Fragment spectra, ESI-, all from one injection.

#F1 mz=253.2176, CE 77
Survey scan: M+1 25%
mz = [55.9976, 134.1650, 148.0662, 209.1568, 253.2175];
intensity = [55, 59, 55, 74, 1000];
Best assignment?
Ion C16H29O2-, likely [M-H]- of C16H30O2; structure open. Retention time: 8.1 min.

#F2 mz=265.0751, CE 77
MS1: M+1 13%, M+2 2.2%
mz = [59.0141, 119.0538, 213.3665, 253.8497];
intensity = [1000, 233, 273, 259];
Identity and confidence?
Ion formula probably C10H17O6S-. A better scan would help confirm this. Retention time: 8.1 min.

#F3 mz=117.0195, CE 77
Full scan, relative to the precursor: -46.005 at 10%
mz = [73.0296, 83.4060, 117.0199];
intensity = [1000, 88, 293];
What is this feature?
Neutral losses: CO2 to 73.0296. Ion formula C4H5O4-; adduct and structure open. A better scan would help confirm this. Retention time: 8.1 min.

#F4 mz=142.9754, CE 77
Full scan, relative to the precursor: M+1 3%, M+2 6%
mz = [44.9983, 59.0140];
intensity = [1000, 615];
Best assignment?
Reads as salt cluster ion (C3H4O4K-). Retention time: 8.1 min.

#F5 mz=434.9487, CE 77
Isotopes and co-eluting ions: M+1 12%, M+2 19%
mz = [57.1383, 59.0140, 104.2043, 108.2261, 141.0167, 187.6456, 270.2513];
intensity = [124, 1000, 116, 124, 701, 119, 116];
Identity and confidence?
Reads as salt cluster ion (C8H15O12PNaK2-). A better scan would help confirm this. Retention time: 8.1 min.

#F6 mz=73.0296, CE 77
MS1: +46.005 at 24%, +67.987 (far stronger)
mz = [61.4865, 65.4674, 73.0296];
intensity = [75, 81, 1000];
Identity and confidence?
Ion formula C3H5O2-; adduct and structure open. A better scan would help confirm this. Retention time: 8.1 min.

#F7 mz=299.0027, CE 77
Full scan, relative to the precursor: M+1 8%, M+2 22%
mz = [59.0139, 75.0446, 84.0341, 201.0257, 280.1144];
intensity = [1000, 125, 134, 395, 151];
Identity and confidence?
Neutral losses: H3PO4 to 201.0257. No formula scored well. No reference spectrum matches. Retention time: 8.2 min.

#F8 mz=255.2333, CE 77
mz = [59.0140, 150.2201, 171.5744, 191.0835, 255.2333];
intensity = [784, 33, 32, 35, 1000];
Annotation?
Ion C16H31O2-, likely [M-H]- of C16H32O2; structure open. A better scan would help confirm this. The spectrum may be mixed. Retention time: 8.2 min.
Ranked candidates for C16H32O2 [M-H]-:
  Tetradecyl acetate, CCCCCCCCCCCCCCOC(C)=O, p=26%
  tetradecan-2-yl acetate, CCCCCCCCCCCCC(C)OC(C)=O, p=3%
  other, p=71%

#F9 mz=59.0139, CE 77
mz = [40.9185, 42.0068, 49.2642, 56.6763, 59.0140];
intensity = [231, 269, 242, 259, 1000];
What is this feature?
Ion formula C2H3O2-; adduct and structure open. A better scan would help confirm this. Much of the strong signal is not assigned to this ion. Retention time: 8.1 min.

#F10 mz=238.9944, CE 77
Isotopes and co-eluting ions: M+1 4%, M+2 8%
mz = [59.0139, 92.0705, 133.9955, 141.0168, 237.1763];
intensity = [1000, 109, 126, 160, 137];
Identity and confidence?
Neutral losses: H3PO4 to 141.0168. Reads as salt cluster ion (C4H9O8PNa-). A better scan would help confirm this. Retention time: 8.2 min.

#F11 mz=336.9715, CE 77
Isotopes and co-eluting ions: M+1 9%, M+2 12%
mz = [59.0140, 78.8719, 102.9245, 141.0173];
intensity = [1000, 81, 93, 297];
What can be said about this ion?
Reads as salt cluster ion (C8H12O8NaK2-). Retention time: 8.1 min.

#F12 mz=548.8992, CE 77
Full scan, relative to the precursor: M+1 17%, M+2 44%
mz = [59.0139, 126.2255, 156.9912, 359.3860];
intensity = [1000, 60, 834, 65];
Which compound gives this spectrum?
Reads as salt cluster ion (C6H12O18P2Na5-). A better scan would help confirm this. Retention time: 8.1 min.

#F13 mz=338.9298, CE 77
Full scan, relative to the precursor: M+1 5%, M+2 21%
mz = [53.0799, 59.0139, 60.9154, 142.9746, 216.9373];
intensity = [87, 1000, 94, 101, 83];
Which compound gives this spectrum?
Reads as salt cluster ion (C5H10O10PK2-). A better scan would help confirm this. Retention time: 8.1 min.

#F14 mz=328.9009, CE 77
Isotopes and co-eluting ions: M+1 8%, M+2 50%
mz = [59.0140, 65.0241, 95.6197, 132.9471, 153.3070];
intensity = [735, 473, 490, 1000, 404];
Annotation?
Reads as salt cluster ion (C4H9O8ClPK2-). A better scan would help confirm this. Retention time: 8.1 min.

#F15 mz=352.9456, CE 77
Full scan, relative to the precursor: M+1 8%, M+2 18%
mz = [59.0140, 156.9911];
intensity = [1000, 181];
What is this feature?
Reads as salt cluster ion (C6H12O10PK2-). Retention time: 8.1 min.

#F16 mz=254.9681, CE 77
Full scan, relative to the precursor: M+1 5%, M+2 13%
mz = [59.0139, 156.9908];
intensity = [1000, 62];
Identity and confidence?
Reads as salt cluster ion (C6H9O6K2-). A better scan would help confirm this. Retention time: 8.1 min.

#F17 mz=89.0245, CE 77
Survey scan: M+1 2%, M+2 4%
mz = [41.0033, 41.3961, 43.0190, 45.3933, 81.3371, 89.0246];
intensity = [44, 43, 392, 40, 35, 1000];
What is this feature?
Neutral losses: CH2O2 to 43.0190. Ion formula C3H5O3-; adduct and structure open. Retention time: 8.1 min.

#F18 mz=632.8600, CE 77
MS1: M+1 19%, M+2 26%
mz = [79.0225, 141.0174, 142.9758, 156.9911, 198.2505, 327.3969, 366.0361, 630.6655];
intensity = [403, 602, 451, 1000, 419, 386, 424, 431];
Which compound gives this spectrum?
Reads as salt cluster ion (C10H17O14SCl2Na4K2-). A better scan would help confirm this. Retention time: 8.1 min.

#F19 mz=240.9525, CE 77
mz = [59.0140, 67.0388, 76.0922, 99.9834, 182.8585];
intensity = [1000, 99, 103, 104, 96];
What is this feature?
Reads as salt cluster ion (C5H7O6K2-). A better scan would help confirm this. The spectrum may be mixed. Retention time: 8.1 min.

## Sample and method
Organism or sample type: Escherichia coli
Mass spectrometer: Thermo Orbitrap Exploris 240
Time: 2 h
Material: bacterial cell pellet
Dose: 4x MIC
Strain: clinical isolate
Dataset: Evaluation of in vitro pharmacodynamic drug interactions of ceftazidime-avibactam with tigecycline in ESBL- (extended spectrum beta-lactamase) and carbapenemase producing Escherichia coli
